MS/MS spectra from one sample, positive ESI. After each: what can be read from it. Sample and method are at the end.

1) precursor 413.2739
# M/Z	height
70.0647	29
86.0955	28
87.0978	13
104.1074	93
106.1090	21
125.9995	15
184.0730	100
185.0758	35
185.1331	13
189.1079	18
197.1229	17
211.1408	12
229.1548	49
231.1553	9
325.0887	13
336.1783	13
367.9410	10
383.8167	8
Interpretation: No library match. No confident formula. Fragments with one fitting formula: 104.1074 C5H14NO+, 86.0955 C5H12N+, 70.0647 C4H8N+. Eluted at 5.9 min.

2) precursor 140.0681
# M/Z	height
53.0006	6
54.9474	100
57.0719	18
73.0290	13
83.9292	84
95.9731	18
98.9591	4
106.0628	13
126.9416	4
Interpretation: Likely inorganic or metal-containing ion. Estimated probability 0.80. Eluted at 5.9 min.

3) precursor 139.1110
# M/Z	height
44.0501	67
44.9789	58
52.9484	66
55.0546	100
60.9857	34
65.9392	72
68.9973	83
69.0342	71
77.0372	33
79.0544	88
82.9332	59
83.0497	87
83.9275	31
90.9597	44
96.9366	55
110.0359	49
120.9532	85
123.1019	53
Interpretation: Tentative composition C9H15O+. Much of the strong signal is not assigned to this ion. Eluted at 5.9 min.

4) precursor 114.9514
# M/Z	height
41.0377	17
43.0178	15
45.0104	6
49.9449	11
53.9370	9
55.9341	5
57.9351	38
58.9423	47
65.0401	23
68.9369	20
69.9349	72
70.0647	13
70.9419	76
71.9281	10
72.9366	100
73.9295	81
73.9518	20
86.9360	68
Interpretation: Likely inorganic or metal-containing ion. Estimated probability 0.80. Eluted at 6.0 min.

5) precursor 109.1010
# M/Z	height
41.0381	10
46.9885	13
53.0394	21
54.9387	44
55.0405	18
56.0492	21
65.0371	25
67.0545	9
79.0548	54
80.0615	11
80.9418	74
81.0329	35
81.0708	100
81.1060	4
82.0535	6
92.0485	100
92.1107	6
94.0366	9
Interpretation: Tentative composition C8H13+. May be an in-source fragment. Much of the strong signal is not assigned to this ion. Eluted at 6.0 min.

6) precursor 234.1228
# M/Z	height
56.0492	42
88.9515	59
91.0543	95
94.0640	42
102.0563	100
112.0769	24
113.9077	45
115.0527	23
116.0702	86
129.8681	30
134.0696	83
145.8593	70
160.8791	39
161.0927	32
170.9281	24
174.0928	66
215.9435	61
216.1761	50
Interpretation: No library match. No confident formula. Fragments with one fitting formula: 116.0702 C5H10NO2+, 91.0543 C7H7+, 56.0492 C3H6N+. Eluted at 6.0 min.

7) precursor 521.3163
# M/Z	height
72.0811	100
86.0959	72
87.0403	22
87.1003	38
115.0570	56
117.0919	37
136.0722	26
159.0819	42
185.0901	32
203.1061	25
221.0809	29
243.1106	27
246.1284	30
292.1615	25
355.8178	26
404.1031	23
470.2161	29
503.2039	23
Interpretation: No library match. No confident formula. Fragments with one fitting formula: 117.0919 C6H13O2+, 86.0959 C5H12N+, 72.0811 C4H10N+. Eluted at 6.0 min.

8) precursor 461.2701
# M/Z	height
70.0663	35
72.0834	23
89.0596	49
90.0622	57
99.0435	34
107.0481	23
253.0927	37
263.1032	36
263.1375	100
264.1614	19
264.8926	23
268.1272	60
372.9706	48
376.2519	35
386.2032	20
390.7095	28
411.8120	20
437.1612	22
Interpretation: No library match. No confident formula. Fragments with one fitting formula: 89.0596 C4H9O2+, 70.0663 C4H8N+. Eluted at 6.1 min.

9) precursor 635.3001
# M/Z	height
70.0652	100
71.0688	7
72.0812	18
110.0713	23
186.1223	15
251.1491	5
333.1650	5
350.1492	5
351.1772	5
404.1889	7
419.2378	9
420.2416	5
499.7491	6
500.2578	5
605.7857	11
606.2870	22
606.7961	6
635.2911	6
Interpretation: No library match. No confident formula. Fragments with one fitting formula: 72.0812 C4H10N+, 70.0652 C4H8N+. Eluted at 6.1 min.

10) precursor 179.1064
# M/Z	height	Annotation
43.0177	100	C2H3O+
68.9960	22	C3HO2+
79.0522	5
81.0689	60	C6H9+ (C5H6O2 lost)
91.0529	55	C7H7+ (C4H8O2 lost)
103.0549	38	C8H7+ (C3H8O2 lost)
109.0638	29	C7H9O+ (C4H6O lost)
124.0513	20	C7H8O2+•
124.9705	22
131.0690	34
132.0577	22	C9H8O+•
133.0668	4
133.0995	57
137.8923	77
151.0731	78
159.8016	11
Interpretation: Ion C11H15O2+, likely [M+H]+ of C11H14O2; structure open. Estimated probability 0.83. Eluted at 6.1 min.
Possible structures for C11H14O2 [M+H]+ (probability): Methyl eugenol, C=CCc1ccc(OC)c(OC)c1, p=39%; Methyl isoeugenol, CC=Cc1ccc(OC)c(OC)c1, p=12%; 2-Ethoxy-5-(1-propenyl)phenol, CC=Cc1ccc(OCC)c(O)c1, p=3%; not listed, p=46%

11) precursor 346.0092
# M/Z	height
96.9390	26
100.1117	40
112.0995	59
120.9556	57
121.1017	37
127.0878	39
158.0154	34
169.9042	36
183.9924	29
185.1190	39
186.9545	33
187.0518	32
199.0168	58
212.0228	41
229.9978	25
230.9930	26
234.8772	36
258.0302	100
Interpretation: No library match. No confident formula. Fragments with one fitting formula: 121.1017 C9H13+, 100.1117 C6H14N+. Eluted at 6.1 min.

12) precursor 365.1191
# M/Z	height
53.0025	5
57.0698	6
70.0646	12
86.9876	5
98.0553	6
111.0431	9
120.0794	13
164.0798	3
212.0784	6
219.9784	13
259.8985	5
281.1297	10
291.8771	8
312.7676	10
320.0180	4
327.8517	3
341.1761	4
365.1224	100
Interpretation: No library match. No confident formula. Fragments with one fitting formula: 70.0646 C4H8N+, 57.0698 C4H9+. Eluted at 6.2 min.

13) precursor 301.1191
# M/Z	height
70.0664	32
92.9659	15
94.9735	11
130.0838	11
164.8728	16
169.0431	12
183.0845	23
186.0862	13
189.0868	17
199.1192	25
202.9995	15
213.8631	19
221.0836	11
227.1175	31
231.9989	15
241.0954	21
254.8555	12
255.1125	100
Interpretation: Ion C16H17N2O4+, likely [M+H]+ of C16H16N2O4; structure open. Eluted at 6.2 min.

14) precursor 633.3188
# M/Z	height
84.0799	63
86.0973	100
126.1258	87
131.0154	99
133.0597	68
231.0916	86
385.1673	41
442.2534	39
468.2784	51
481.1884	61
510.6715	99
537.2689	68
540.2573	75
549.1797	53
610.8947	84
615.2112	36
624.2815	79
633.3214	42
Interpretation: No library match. No confident formula. Fragments with one fitting formula: 86.0973 C5H12N+, 84.0799 C5H10N+. Eluted at 6.2 min.

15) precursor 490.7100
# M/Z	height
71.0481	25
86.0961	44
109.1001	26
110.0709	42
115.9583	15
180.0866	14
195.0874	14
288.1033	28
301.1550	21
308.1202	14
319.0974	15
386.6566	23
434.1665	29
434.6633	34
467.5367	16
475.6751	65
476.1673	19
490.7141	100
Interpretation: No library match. No confident formula. Fragments with one fitting formula: 86.0961 C5H12N+. Eluted at 6.3 min.

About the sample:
Species: Homo sapiens
Mass spectrometer: 6545 Q-TOF LC/MS
Dose: 5 uL injection
Method: reversed-phase LC
Study: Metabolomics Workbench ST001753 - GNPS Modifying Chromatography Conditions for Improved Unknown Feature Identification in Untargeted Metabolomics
Keywords: GNPS
